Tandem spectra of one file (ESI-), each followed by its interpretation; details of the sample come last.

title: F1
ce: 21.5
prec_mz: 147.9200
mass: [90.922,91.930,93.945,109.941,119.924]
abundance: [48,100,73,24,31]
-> Reads as inorganic or metal-containing ion. Eluted at 2342 s.

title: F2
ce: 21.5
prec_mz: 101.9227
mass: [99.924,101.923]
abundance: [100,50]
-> Reads as inorganic or metal-containing ion. A better scan would help confirm this. The spectrum may be mixed. Eluted at 2343 s.

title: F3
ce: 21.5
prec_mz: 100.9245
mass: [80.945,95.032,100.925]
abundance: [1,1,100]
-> Reads as inorganic or metal-containing ion. A better scan would help confirm this. The spectrum may be mixed. Eluted at 2343 s.

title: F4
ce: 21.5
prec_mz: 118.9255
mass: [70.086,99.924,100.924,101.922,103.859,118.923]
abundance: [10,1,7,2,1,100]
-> Reads as inorganic or metal-containing ion. A better scan would help confirm this. Eluted at 2343 s.

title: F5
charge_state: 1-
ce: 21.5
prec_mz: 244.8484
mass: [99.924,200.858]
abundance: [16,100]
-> Reads as inorganic or metal-containing ion. A better scan would help confirm this. Eluted at 2343 s.

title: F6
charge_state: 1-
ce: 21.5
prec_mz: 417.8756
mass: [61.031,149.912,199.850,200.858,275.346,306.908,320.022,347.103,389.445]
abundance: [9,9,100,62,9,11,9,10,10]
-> Reads as inorganic or metal-containing ion. Eluted at 2343 s.

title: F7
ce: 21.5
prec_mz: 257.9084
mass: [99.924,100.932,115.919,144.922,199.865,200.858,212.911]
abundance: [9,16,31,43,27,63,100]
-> Reads as inorganic or metal-containing ion. Eluted at 2344 s.

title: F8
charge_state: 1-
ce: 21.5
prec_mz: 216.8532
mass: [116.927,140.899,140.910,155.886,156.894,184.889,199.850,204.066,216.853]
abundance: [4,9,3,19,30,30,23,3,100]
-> Reads as inorganic or metal-containing ion. Eluted at 2344 s.

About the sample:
Species: Solanum lycopersicum
Acquired on: Thermo Q Exactive Plus Orbitrap
Study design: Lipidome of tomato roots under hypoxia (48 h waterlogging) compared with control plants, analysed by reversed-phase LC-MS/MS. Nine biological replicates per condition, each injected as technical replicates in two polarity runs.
Method: C30 reversed phase, negative mode
Material: roots
Treatment: control (no waterlogging)
Strain: Moneymaker
Extract: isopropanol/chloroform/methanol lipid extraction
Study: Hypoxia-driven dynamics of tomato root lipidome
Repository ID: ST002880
